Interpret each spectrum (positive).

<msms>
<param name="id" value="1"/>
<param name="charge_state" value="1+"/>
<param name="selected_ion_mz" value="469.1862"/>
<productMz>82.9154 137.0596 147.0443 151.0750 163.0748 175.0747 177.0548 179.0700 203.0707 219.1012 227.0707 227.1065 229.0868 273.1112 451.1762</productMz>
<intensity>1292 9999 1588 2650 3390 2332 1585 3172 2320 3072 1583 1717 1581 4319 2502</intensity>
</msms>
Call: Ion formula probably C26H29O8+. Observed at 6.0 min.
Peak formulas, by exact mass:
451.1762 = C26H27O7+
273.1112 = C16H17O4+
229.0868 = C14H13O3+
227.1065 = C15H15O2+
227.0707 = C14H11O3+
219.1012 = C13H15O3+
203.0707 = C12H11O3+
179.0700 = C10H11O3+
177.0548 = C10H9O3+
175.0747 = C11H11O2+
163.0748 = C10H11O2+
151.0750 = C9H11O2+
147.0443 = C9H7O2+
137.0596 = C8H9O2+

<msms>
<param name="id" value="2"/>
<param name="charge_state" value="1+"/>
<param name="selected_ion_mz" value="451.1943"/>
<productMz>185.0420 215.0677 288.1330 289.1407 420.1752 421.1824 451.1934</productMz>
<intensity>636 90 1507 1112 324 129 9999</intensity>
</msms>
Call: Tentatively CCCCOCC=Cc1cc(OC)c(OC2OC(CO)C(O)C(O)C2O)c(OC)c1 or a related isomer (C21H32O9, [M+Na]+). Likely class: Organooxygen compounds. Observed at 6.1 min.
Chance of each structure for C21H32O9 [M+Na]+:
CCCCOCC=Cc1cc(OC)c(OC2OC(CO)C(O)C(O)C2O)c(OC)c1 0.65
something else 0.35
Peak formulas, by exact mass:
451.1934 = C21H32NaO9+ precursor
421.1824 = C20H30NaO8+
420.1752 = C20H29NaO8+•
289.1407 = C15H22NaO4+
288.1330 = C15H21NaO4+•
215.0677 = C11H12NaO3+
185.0420 = C6H10NaO5+

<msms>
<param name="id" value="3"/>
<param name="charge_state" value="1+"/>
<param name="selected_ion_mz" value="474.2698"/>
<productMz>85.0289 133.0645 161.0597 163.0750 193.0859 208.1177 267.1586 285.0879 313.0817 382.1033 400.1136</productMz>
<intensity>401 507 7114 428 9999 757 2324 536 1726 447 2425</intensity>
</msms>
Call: Ion formula probably C23H40NO9+. Another ion of the same compound would help confirm this. Observed at 6.1 min.
Peak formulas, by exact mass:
267.1586 = C15H23O4+
208.1177 = C8H18NO5+
193.0859 = C11H13O3+
163.0750 = C10H11O2+
161.0597 = C10H9O2+
133.0645 = C9H9O+
85.0289 = C4H5O2+

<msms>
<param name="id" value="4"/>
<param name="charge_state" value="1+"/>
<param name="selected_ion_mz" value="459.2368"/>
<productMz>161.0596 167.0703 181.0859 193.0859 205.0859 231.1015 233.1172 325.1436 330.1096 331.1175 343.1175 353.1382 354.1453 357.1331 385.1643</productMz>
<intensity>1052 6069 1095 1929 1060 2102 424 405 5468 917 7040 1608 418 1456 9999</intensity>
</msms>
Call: Ion formula probably C26H35O7+. Observed at 6.1 min.
Peak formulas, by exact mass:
385.1643 = C22H25O6+
357.1331 = C20H21O6+
343.1175 = C19H19O6+
331.1175 = C18H19O6+
330.1096 = C18H18O6+•
325.1436 = C20H21O4+
233.1172 = C14H17O3+
231.1015 = C14H15O3+
205.0859 = C12H13O3+
193.0859 = C11H13O3+
181.0859 = C10H13O3+
167.0703 = C9H11O3+
161.0596 = C10H9O2+

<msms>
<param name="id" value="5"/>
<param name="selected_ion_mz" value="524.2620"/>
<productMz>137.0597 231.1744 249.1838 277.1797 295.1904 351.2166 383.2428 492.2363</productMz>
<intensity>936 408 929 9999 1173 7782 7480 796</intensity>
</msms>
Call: Ion formula probably C23H43NO10P+. Another ion of the same compound would help confirm this. Observed at 6.1 min.
Peak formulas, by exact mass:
492.2363 = C22H39NO9P+
383.2428 = C21H35O6+
351.2166 = C20H31O5+
295.1904 = C17H27O4+
277.1797 = C17H25O3+
231.1744 = C16H23O+
137.0597 = C8H9O2+

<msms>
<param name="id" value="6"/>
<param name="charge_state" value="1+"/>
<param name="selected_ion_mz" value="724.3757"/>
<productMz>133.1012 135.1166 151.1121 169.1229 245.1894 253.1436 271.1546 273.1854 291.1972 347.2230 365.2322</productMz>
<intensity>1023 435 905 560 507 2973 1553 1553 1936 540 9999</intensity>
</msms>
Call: Ion formula probably C33H58NO16+. Observed at 6.2 min.
Peak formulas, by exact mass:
365.2322 = C21H33O5+
347.2230 = C21H31O4+
291.1972 = C18H27O3+
273.1854 = C18H25O2+
271.1546 = C14H23O5+
253.1436 = C14H21O4+
245.1894 = C17H25O+
169.1229 = C10H17O2+
151.1121 = C10H15O+
135.1166 = C10H15+
133.1012 = C10H13+

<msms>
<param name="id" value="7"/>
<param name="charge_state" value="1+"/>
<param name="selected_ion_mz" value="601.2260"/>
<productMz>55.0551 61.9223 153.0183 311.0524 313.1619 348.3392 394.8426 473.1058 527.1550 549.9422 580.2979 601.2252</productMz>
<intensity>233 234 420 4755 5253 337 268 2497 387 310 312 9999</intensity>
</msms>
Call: Ion C29H38NaO12+, likely [M+Na]+ of C29H38O12; structure open. Observed at 6.2 min.
Peak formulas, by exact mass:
601.2252 = C29H38NaO12+ precursor
527.1550 = C25H28NaO11+
473.1058 = C21H22NaO11+
313.1619 = C14H26NaO6+
311.0524 = C15H12NaO6+
153.0183 = C7H5O4+
55.0551 = C4H7+

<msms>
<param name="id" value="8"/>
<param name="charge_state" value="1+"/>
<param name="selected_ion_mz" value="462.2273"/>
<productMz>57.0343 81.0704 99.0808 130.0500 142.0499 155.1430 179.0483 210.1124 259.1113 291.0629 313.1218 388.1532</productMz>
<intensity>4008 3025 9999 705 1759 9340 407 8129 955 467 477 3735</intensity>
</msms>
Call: Ion formula probably C28H32NO5+. Observed at 6.4 min.
Peak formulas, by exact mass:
388.1532 = C24H22NO4+
313.1218 = C22H17O2+
259.1113 = C19H15O+
210.1124 = C11H16NO3+
179.0483 = C13H7O+
155.1430 = C10H19O+
142.0499 = C6H8NO3+
130.0500 = C5H8NO3+
99.0808 = C6H11O+
81.0704 = C6H9+
57.0343 = C3H5O+

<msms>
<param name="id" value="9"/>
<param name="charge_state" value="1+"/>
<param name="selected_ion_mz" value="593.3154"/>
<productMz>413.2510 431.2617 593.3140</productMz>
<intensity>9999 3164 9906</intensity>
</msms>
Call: Losses from the precursor: C6H10O5 to 431.2617, C6H12O6 to 413.2510. Observed at 6.4 min.

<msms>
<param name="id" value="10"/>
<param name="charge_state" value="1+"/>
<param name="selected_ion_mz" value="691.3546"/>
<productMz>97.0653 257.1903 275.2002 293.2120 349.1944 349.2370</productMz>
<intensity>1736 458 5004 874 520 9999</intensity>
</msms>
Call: Ion formula probably C33H55O15+. Likely class: Fatty Acyls. Observed at 6.5 min.
Peak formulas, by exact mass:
349.2370 = C21H33O4+
349.1944 = C27H25+
293.2120 = C18H29O3+
275.2002 = C18H27O2+
257.1903 = C18H25O+
97.0653 = C6H9O+

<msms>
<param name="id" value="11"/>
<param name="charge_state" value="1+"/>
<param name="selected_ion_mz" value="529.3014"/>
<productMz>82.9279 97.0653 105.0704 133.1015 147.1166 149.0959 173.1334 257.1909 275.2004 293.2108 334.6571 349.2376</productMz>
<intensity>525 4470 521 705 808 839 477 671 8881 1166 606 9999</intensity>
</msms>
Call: Ion formula probably C27H45O10+. Observed at 6.5 min.
Peak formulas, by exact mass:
349.2376 = C21H33O4+
293.2108 = C18H29O3+
275.2004 = C18H27O2+
257.1909 = C18H25O+
173.1334 = C13H17+
149.0959 = C10H13O+
147.1166 = C11H15+
133.1015 = C10H13+
105.0704 = C8H9+
97.0653 = C6H9O+

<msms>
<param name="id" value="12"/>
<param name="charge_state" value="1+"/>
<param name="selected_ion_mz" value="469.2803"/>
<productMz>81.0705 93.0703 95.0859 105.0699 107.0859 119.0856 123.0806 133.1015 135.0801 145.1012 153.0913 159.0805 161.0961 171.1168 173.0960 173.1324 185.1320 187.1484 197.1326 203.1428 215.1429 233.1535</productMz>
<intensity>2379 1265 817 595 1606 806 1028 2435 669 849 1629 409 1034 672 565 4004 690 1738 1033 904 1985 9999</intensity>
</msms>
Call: Ion formula probably C25H41O8+. Observed at 6.6 min.
Peak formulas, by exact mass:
233.1535 = C15H21O2+
215.1429 = C15H19O+
203.1428 = C14H19O+
197.1326 = C15H17+
187.1484 = C14H19+
185.1320 = C14H17+
173.1324 = C13H17+
173.0960 = C12H13O+
171.1168 = C13H15+
161.0961 = C11H13O+
159.0805 = C11H11O+
153.0913 = C9H13O2+
145.1012 = C11H13+
135.0801 = C9H11O+
133.1015 = C10H13+
123.0806 = C8H11O+
119.0856 = C9H11+
107.0859 = C8H11+
105.0699 = C8H9+
95.0859 = C7H11+
93.0703 = C7H9+
81.0705 = C6H9+

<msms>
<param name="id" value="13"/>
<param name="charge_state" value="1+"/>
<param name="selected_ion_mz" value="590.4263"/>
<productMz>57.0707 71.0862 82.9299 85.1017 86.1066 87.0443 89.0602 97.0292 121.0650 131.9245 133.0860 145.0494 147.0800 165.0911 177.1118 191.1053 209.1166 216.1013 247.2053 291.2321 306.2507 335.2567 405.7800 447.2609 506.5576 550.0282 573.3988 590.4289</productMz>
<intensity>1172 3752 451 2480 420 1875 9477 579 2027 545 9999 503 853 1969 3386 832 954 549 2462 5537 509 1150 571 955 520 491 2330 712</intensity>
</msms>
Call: Tentatively CCCCCCCCCc1ccc(OCCOCCOCCOCCOCCOCCOCCOCCO)cc1 or a related isomer (C31H56O9, [M+NH4]+). Likely class: Phenol ethers. Observed at 7.1 min.
Chance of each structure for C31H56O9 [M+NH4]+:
CCCCCCCCCc1ccc(OCCOCCOCCOCCOCCOCCOCCOCCO)cc1 0.42
CCCCCCC(C)(C)c1ccc(OCCOCCOCCOCCOCCOCCOCCOCCO)cc1 0.07
CCC(C)CCC(CC)c1ccc(OCCOCCOCCOCCOCCOCCOCCOCCO)cc1 0.03
something else 0.48
Peak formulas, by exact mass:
590.4289 = C31H60NO9+ precursor
573.3988 = C31H57O9+
447.2609 = C22H39O9+
291.2321 = C19H31O2+
247.2053 = C17H27O+
216.1013 = C13H14NO2+
209.1166 = C12H17O3+
165.0911 = C10H13O2+
147.0800 = C10H11O+
145.0494 = C6H9O4+
121.0650 = C8H9O+
97.0292 = C5H5O2+
87.0443 = C4H7O2+
85.1017 = C6H13+
71.0862 = C5H11+
57.0707 = C4H9+

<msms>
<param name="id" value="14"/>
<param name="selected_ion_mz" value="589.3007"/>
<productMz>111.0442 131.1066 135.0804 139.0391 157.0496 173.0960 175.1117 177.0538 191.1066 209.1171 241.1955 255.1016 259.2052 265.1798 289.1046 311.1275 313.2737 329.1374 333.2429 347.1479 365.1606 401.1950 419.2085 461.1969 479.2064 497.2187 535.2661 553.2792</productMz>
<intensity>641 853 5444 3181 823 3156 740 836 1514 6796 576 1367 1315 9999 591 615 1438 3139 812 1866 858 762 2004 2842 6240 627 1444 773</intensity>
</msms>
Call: Ion formula probably C32H45O10+. Another ion of the same compound would help confirm this. Observed at 7.3 min.
Peak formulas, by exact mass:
553.2792 = C32H41O8+
419.2085 = C23H31O7+
401.1950 = C23H29O6+
365.1606 = C19H25O7+
347.1479 = C19H23O6+
333.2429 = C21H33O3+
329.1374 = C19H21O5+
313.2737 = C19H37O3+
311.1275 = C19H19O4+
265.1798 = C16H25O3+
259.2052 = C18H27O+
255.1016 = C16H15O3+
241.1955 = C18H25+
209.1171 = C12H17O3+
191.1066 = C12H15O2+
177.0538 = C10H9O3+
175.1117 = C12H15O+
173.0960 = C12H13O+
157.0496 = C7H9O4+
139.0391 = C7H7O3+
135.0804 = C9H11O+
131.1066 = C7H15O2+
111.0442 = C6H7O2+

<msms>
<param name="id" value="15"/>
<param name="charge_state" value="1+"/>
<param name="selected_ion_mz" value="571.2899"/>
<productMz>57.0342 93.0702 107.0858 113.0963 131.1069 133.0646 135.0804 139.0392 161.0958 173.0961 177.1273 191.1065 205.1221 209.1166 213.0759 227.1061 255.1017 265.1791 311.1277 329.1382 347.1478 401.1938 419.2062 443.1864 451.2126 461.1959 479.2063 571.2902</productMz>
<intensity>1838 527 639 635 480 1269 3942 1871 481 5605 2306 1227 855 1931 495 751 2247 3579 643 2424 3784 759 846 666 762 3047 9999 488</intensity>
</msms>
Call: Low-mass fragments fit 139.0392 C7H7O3+, 113.0963 C7H13O+, 107.0858 C8H11+, 93.0702 C7H9+, 57.0342 C3H5O+. Observed at 7.3 min.

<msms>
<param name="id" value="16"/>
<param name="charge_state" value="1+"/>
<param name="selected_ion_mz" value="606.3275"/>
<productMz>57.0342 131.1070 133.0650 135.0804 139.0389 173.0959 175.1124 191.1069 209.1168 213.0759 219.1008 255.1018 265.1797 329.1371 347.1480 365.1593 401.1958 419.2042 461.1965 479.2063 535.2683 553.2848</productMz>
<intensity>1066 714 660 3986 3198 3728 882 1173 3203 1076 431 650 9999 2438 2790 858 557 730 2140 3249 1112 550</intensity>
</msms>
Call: Low-mass fragments fit 131.1070 C7H15O2+, 57.0342 C3H5O+. Observed at 7.3 min.

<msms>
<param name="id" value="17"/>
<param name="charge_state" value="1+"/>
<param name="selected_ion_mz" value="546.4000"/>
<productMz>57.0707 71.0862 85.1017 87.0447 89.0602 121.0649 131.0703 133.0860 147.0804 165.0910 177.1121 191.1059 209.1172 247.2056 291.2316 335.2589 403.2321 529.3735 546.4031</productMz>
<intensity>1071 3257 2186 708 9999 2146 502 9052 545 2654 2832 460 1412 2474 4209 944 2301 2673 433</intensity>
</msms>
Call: Tentatively CCCCCCCCCc1ccc(OCCOCCOCCOCCOCCOCCOCCO)cc1 or a related isomer (C29H52O8, [M+NH4]+). Likely class: Benzene and substituted derivatives. Observed at 7.3 min.
Chance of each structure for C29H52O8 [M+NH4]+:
CCCCCCCCCc1ccc(OCCOCCOCCOCCOCCOCCOCCO)cc1 0.22
CCCCCCC(C)(C)c1ccc(OCCOCCOCCOCCOCCOCCOCCO)cc1 0.18
something else 0.60
Peak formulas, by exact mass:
546.4031 = C29H56NO8+ precursor
529.3735 = C29H53O8+
403.2321 = C20H35O8+
291.2316 = C19H31O2+
247.2056 = C17H27O+
209.1172 = C12H17O3+
191.1059 = C12H15O2+
165.0910 = C10H13O2+
147.0804 = C10H11O+
131.0703 = C6H11O3+
121.0649 = C8H9O+
87.0447 = C4H7O2+
85.1017 = C6H13+
71.0862 = C5H11+
57.0707 = C4H9+

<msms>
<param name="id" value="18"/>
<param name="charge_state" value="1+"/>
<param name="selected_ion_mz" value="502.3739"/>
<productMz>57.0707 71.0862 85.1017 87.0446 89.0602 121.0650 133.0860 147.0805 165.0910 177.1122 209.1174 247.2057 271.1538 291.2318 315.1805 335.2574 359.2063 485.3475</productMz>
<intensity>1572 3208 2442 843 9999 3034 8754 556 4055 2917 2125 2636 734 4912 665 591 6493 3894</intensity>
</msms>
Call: Tentatively CCCCCCCCCc1ccc(OCCOCCOCCOCCOCCOCCO)cc1 or a related isomer (C27H48O7, [M+NH4]+). Likely class: Benzene and substituted derivatives. Observed at 7.4 min.
Chance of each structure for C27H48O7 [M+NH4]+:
CCCCCCC(C)(C)c1ccc(OCCOCCOCCOCCOCCOCCO)cc1 0.21
CCCCCCCCCc1ccc(OCCOCCOCCOCCOCCOCCO)cc1 0.14
something else 0.65
Peak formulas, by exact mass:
485.3475 = C27H49O7+
359.2063 = C18H31O7+
315.1805 = C16H27O6+
271.1538 = C14H23O5+
247.2057 = C17H27O+
209.1174 = C12H17O3+
165.0910 = C10H13O2+
147.0805 = C10H11O+
121.0650 = C8H9O+
87.0446 = C4H7O2+
85.1017 = C6H13+
71.0862 = C5H11+
57.0707 = C4H9+

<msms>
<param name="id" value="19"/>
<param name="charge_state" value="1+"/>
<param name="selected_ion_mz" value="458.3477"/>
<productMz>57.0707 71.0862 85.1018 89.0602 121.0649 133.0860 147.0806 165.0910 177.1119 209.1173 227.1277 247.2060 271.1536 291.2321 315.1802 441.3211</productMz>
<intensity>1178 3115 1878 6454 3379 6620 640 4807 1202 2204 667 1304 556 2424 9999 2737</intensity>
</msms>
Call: Tentatively CCCCCCCCCc1ccc(OCCOCCOCCOCCOCCO)cc1 or a related isomer (C25H44O6, [M+NH4]+). Likely class: Benzene and substituted derivatives. Observed at 7.4 min.
Chance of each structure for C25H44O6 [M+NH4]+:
CCCCCCC(C)(C)c1ccc(OCCOCCOCCOCCOCCO)cc1 0.28
CCCCCCCCCc1ccc(OCCOCCOCCOCCOCCO)cc1 0.14
something else 0.58
Peak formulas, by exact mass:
441.3211 = C25H45O6+
315.1802 = C16H27O6+
271.1536 = C14H23O5+
247.2060 = C17H27O+
227.1277 = C12H19O4+
209.1173 = C12H17O3+
165.0910 = C10H13O2+
147.0806 = C10H11O+
121.0649 = C8H9O+
85.1018 = C6H13+
71.0862 = C5H11+
57.0707 = C4H9+

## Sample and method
Species: Rhus copallinum
Mass spectrometer: Orbitrap Fusion
Material: leaf
Setting: botanical garden, adult live plants
Dataset: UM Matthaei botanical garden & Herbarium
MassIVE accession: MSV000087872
